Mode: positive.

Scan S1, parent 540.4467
89.061 (10), 117.093 (5), 133.086 (20), 177.111 (10), 197.224 (5), 221.140 (4), 285.280 (6, C18H37O2+), 327.198 (14, C14H31O8+), 329.308 (6), 435.367 (4, C24H51O6+ loss of C4H11NO2), 523.420 (76, C28H59O8+ loss of NH3), 524.424 (26), 525.425 (6), 540.447 (100, C28H62NO8+ (precursor))
Annotation?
Tentatively CCCCCCCCCCCCCCOCCOCCOCCOCCOCCOCCOCCO or a related isomer (C28H58O8, [M+NH4]+). (p = 0.62). RT 7.3 min.
Possible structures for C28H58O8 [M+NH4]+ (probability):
- CCCCCCCCCCCCCCOCCOCCOCCOCCOCCOCCOCCO 0.62
- not listed 0.38

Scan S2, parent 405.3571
89.059 (27), 107.072 (17, C4H11O3+), 127.141 (15), 133.062 (18), 133.085 (14), 141.164 (20, C10H21+), 151.074 (14), 151.091 (15), 177.111 (18), 195.122 (100, C8H19O5+), 203.074 (17), 257.047 (16), 338.917 (15), 405.359 (60, C23H49O5+ (precursor))
Which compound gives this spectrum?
Best ion formula, uncertain: C23H49O5+. (p = 0.58). RT 7.7 min.
Possible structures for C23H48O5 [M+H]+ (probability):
- 2-[2-[2-(2-pentadecoxyethoxy)ethoxy]ethoxy]ethanol, CCCCCCCCCCCCCCCOCCOCCOCCOCCO 0.38
- not listed 0.62

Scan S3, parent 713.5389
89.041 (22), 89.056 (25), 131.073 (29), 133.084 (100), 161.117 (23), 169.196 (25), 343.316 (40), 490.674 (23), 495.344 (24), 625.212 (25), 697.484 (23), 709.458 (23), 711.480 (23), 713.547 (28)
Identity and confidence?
Best ion formula, uncertain: C37H77O12+. This scan alone may not settle the call. Much of the strong signal is not assigned to this ion. RT 7.6 min.

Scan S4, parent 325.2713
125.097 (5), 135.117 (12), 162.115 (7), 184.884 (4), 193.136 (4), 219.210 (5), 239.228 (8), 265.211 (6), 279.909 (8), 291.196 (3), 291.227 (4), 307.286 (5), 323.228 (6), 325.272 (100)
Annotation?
Ion formula C18H38NaO3+; adduct and structure open. Another ion of the same compound would help confirm this. RT 7.4 min.

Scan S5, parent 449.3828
89.059 (45), 127.075 (25, C7H11O2+), 133.087 (49), 134.093 (48), 151.147 (31, C11H19+), 155.182 (21), 155.199 (31), 175.088 (26), 177.112 (38), 195.119 (27), 239.147 (100, C10H23O6+), 299.291 (28, C19H39O2+ loss of C6H14O4), 343.314 (23), 449.385 (90, C25H53O6+ (precursor))
Annotation?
C25H53O6+; most likely C25H52O6 as [M+H]+. No structure assigned. Class: Organooxygen compounds. (p = 0.82). RT 7.7 min.
Possible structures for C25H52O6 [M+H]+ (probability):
- CCCCCCCCCCCCCCCOCCOCCOCCOCCOCCO 0.38
- CCCCCCCCOCCOCCOCCOCCOCCOCCCCCCC 0.08
- CCCCCCCCCCOCCOCCOCCOCCOCCOCCCCC 0.05
- CCCCCCCCCCOCCOCCOCCOCCOCCOCC(C)CC 0.04
- not listed 0.45

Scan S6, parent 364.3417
139.149 (10, C10H19+), 151.096 (58, C6H15O4+), 152.113 (11), 169.188 (11), 197.228 (13, C14H29+ loss of C6H17NO4), 198.228 (11), 205.020 (9), 215.958 (11), 217.036 (12), 248.093 (8), 313.178 (10), 343.172 (9), 347.317 (100, C20H43O4+ loss of NH3), 348.314 (16, C19H42NO4+ loss of CH4)
What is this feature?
Best ion formula, uncertain: C20H46NO4+. Another ion of the same compound would help confirm this. (p = 0.86). RT 7.4 min.

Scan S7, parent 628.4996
89.061 (6, C4H9O2+), 127.148 (3, C9H19+), 133.087 (15, C6H13O3+), 177.114 (14), 197.232 (5), 221.140 (5, C10H21O5+), 327.199 (3), 545.396 (10), 546.402 (8), 547.412 (5), 567.461 (4), 611.471 (27, C32H67O10+ loss of NH3), 612.476 (10), 628.500 (100, C32H70NO10+ (precursor))
What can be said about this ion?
Best ion formula, uncertain: C32H70NO10+. (p = 0.68). RT 7.3 min.

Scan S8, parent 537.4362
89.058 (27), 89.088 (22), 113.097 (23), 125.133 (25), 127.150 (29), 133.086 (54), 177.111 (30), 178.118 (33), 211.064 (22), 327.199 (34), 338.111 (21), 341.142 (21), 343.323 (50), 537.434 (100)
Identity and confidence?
Ion formula C29H61O8+; adduct and structure open. This scan alone may not settle the call. RT 7.6 min.

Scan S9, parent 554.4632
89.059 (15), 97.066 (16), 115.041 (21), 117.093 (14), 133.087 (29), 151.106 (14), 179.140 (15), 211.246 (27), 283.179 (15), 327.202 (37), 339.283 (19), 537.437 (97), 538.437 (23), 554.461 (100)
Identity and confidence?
Ion formula C29H64NO8+; adduct and structure open. This scan alone may not settle the call. RT 7.6 min.

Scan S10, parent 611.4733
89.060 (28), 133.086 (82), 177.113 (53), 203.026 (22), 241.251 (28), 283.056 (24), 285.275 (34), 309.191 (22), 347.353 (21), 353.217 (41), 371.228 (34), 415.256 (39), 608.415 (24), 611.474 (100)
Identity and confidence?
Best ion formula, uncertain: C32H67O10+. RT 7.3 min.

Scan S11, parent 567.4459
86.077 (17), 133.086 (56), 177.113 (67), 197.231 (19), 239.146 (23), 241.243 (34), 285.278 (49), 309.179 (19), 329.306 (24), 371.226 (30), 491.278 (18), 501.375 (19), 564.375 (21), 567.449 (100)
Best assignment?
C30H63O9+; most likely C30H62O9 as [M+H]+. No structure assigned. Much of the strong signal is not assigned to this ion. RT 7.3 min.

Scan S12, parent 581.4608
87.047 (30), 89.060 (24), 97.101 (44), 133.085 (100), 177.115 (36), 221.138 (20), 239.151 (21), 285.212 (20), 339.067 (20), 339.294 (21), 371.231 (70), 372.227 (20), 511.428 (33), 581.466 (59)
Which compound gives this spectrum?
Ion formula C31H65O9+; adduct and structure open. This scan alone may not settle the call. Much of the strong signal is not assigned to this ion. RT 7.6 min.

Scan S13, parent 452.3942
89.058 (12), 133.084 (19), 134.089 (7), 177.112 (6), 221.138 (6), 239.149 (29, C10H23O6+), 240.155 (8), 241.256 (6), 329.305 (7), 435.367 (100, C24H51O6+ loss of NH3), 436.331 (7), 436.371 (20), 437.378 (13), 452.392 (26, C24H54NO6+ (precursor))
What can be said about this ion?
Best ion formula, uncertain: C24H54NO6+. Another ion of the same compound would help confirm this. (p = 0.89). RT 7.4 min.

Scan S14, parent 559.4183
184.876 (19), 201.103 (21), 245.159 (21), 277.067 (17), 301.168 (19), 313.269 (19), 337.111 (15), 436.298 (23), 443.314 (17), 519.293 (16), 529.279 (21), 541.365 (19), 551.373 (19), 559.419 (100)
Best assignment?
Ion formula C29H60NaO8+; adduct and structure open. Another ion of the same compound would help confirm this. RT 7.7 min.

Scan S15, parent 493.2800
125.128 (8), 133.086 (7, C6H13O3+), 207.179 (10), 217.104 (8), 221.136 (8), 288.094 (8), 296.168 (9), 372.235 (8), 384.234 (9), 413.324 (100, C22H46NaO5+ loss of SO3), 413.465 (9), 414.325 (21), 415.325 (11), 460.798 (11)
Best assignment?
Tentatively CCCCCCCCCCCCCCOCCOCCOCCOCCOS(=O)(=O)O or a related isomer (C22H46O8S, [M+Na]+). Class: Organic sulfuric acids and derivatives. Another ion of the same compound would help confirm this. (p = 0.66). RT 7.1 min.

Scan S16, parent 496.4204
89.060 (8), 117.093 (5, C6H13O2+), 133.086 (22), 134.088 (5), 177.111 (13), 195.119 (5), 283.174 (16, C12H27O7+), 284.176 (6), 285.277 (10), 329.306 (6), 479.393 (100, C26H55O7+ loss of NH3), 479.466 (4), 480.398 (38), 496.422 (57, C26H58NO7+ (precursor))
What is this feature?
Tentatively 3,6,9,12,15,18-Hexaoxadotriacontan-1-ol, CCCCCCCCCCCCCCOCCOCCOCCOCCOCCOCCO or a related isomer (C26H54O7, [M+NH4]+). Class: Organooxygen compounds. (p = 0.64). RT 7.3 min.
Possible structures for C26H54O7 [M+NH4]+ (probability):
- 3,6,9,12,15,18-Hexaoxadotriacontan-1-ol, CCCCCCCCCCCCCCOCCOCCOCCOCCOCCOCCO 0.64
- not listed 0.36

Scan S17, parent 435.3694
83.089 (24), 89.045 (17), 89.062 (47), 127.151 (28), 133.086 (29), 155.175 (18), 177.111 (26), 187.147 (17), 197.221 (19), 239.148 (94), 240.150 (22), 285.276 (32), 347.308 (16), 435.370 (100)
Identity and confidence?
C24H51O6+; most likely C24H50O6 as [M+H]+. No structure assigned. RT 7.4 min.

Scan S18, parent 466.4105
87.045 (8, C4H7O2+), 110.105 (9), 115.129 (9), 117.090 (8, C6H13O2+), 133.085 (40), 177.105 (16), 239.146 (23), 239.178 (9), 396.144 (8), 449.381 (100, C25H53O6+ loss of NH3), 450.389 (16), 451.387 (11), 452.138 (9), 466.415 (17, C25H56NO6+ (precursor))
Identity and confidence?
Best ion formula, uncertain: C25H56NO6+. Another ion of the same compound would help confirm this. (p = 0.87). RT 7.7 min.

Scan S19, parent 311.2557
97.103 (11, C7H13+), 111.119 (8), 118.097 (4), 141.129 (8, C9H17O+ loss of C10H18O2), 205.197 (6, C15H25+ loss of C4H10O3), 211.168 (8, C13H23O2+ loss of C6H12O), 231.175 (7, C16H23O+ loss of C3H12O2), 256.131 (8), 268.263 (6), 292.168 (4), 305.090 (7), 311.255 (100, C19H35O3+ (precursor))
What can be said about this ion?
Best ion formula, uncertain: C19H35O3+. This scan alone may not settle the call. (p = 0.77). RT 7.1 min.
Possible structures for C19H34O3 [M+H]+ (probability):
- S-Methoprene, COC(C)(C)CCCC(C)CC=CC(C)=CC(=O)OC(C)C 0.04
- 14-(oxan-2-yloxy)tetradec-5-yn-4-ol, CCCC(O)C#CCCCCCCCCOC1CCCCO1 0.03
- 14-(oxan-2-yloxy)tetradec-4-yn-3-ol, CCC(O)C#CCCCCCCCCCOC1CCCCO1 0.03
- 1-(oxan-2-yloxy)tetradec-4-yn-7-ol, CCCCCCCC(O)CC#CCCCOC1CCCCO1 0.03
- not listed 0.87

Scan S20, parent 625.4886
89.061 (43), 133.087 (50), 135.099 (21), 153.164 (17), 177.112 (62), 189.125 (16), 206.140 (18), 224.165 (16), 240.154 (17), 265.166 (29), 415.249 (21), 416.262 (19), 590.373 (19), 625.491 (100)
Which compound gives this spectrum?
Best ion formula, uncertain: C33H69O10+. RT 7.6 min.

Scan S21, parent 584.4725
89.061 (24, C4H9O2+), 117.091 (5, C6H13O2+), 133.086 (17, C6H13O3+), 177.113 (18, C8H17O4+), 195.121 (5, C8H19O5+), 221.138 (13, C10H21O5+), 285.282 (5, C18H37O2+), 329.304 (9), 371.231 (8, C16H35O9+), 501.378 (7), 502.380 (5), 567.447 (43, C30H63O9+ loss of NH3), 568.451 (15), 584.473 (100, C30H66NO9+ (precursor))
Best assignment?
C30H66NO9+; most likely C30H62O9 as [M+NH4]+. No structure assigned. Class: Organooxygen compounds. (p = 0.89). RT 7.3 min.
Possible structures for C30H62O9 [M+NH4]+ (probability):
- CCCCCCCCCCCCCCOCCOCCOCCOCCOCCOCCOCCOCCO 0.51
- not listed 0.49

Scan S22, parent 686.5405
89.059 (10, C4H9O2+), 97.107 (10), 117.092 (9, C6H13O2+), 132.828 (6), 133.088 (41, C6H13O3+), 175.101 (7), 177.112 (20, C8H17O4+), 178.118 (12), 211.242 (7, C15H31+), 343.321 (10, C21H43O3+), 669.513 (15, C35H73O11+ loss of NH3), 670.516 (8, C34H72NO11+ loss of CH4), 684.445 (7), 686.544 (100, C35H76NO11+ (precursor))
Best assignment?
C35H76NO11+; most likely C35H72O11 as [M+NH4]+. No structure assigned. (p = 0.75). RT 7.6 min.
Possible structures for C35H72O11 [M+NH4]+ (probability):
- CCCCCCCCCCCCCCCOCCOCCOCCOCCOCCOCCOCCOCCOCCOCCO 0.20
- not listed 0.80

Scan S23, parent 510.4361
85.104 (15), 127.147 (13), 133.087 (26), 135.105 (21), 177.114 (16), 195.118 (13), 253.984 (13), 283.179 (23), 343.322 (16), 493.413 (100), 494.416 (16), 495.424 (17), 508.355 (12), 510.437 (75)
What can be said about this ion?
Ion formula C27H60NO7+; adduct and structure open. This scan alone may not settle the call. RT 7.7 min.

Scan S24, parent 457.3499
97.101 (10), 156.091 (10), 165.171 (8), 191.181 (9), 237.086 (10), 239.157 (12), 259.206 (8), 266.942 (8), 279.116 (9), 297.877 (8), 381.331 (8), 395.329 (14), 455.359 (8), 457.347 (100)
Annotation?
Best ion formula, uncertain: C24H50NaO6+. Another ion of the same compound would help confirm this. RT 7.2 min.

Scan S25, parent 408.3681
85.104 (5), 89.061 (16), 113.131 (5, C8H17+), 133.034 (5), 133.085 (28), 178.116 (5), 195.120 (38), 197.225 (6, C14H29+), 285.293 (9), 378.288 (5), 391.342 (100, C22H47O5+ loss of NH3), 392.345 (21), 393.350 (14), 408.367 (15, C22H50NO5+ (precursor))
What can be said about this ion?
Best ion formula, uncertain: C22H50NO5+. Another ion of the same compound would help confirm this. (p = 0.78). RT 7.4 min.

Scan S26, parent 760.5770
89.061 (10, C4H9O2+), 111.118 (7, C8H15+), 133.085 (12, C6H13O3+), 141.165 (8, C10H21+), 161.118 (9, C8H17O3+), 177.113 (24, C8H17O4+), 178.118 (6), 197.225 (10, C14H29+), 221.137 (5, C10H21O5+), 429.311 (5), 465.229 (5), 509.243 (8), 743.557 (10, C38H79O13+ loss of NH3), 760.581 (100, C38H82NO13+ (precursor))
Annotation?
C38H82NO13+; most likely C38H78O13 as [M+NH4]+. No structure assigned. (p = 0.75). RT 7.2 min.
Possible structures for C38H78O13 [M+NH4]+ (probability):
- CCCCCCCCCCCCCCOCCOCCOCCOCCOCCOCCOCCOCCOCCOCCOCCOCCO 0.29
- CCCCCCCCOCCOCCOCCOCCOCCOCCOCCOCCOCCOCCOCCOCCOCCCCCC 0.07
- CCCCCCCCCCOCCOCCOCCOCCOCCOCCOCCOCCOCCOCCOCCOCCOCCCC 0.06
- CCCCCCCCCCCCCCCCOC(O)COCCOCCOCCOCCOCCOCCOCCOCCOCCOCCO 0.05
- CCCCCCCCCCCCCCCCOCCOCCOCCOCCOCC(O)COCC(O)COCCOCCOCCOCCO 0.05
- not listed 0.48

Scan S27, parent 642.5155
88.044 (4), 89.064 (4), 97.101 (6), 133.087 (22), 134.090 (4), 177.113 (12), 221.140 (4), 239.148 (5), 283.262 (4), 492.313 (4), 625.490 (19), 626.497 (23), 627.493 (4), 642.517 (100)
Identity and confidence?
Best ion formula, uncertain: C33H72NO10+. RT 7.6 min.

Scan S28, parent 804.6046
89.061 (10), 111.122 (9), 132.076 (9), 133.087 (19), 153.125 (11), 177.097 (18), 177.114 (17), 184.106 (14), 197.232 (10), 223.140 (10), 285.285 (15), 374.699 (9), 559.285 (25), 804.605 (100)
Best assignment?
Best ion formula, uncertain: C40H86NO14+. Another ion of the same compound would help confirm this. RT 7.2 min.

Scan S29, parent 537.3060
112.083 (5), 133.088 (5, C6H13O3+), 228.172 (4), 273.042 (4), 327.197 (12, C16H32NaO3S+), 453.401 (4), 457.265 (6), 457.352 (100, C24H50NaO6+ loss of SO3), 457.517 (5), 458.301 (7), 458.357 (32), 523.405 (4), 535.353 (4), 535.377 (4)
Best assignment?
Best ion formula, uncertain: C24H50NaO9S+. Another ion of the same compound would help confirm this. (p = 0.64). RT 7.2 min.

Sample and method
Source: Homo sapiens
Instrument: maXis
Study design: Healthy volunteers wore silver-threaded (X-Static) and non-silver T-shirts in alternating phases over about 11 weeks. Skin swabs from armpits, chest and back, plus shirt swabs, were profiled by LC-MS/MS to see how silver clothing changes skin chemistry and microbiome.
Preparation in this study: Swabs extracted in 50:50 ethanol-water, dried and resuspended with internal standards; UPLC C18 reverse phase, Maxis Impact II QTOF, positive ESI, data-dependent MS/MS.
Clinical group: healthy
Material: skin swab, armpit
Method: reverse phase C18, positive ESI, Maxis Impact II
Time: Week 8
Title: Lululemon clothes study
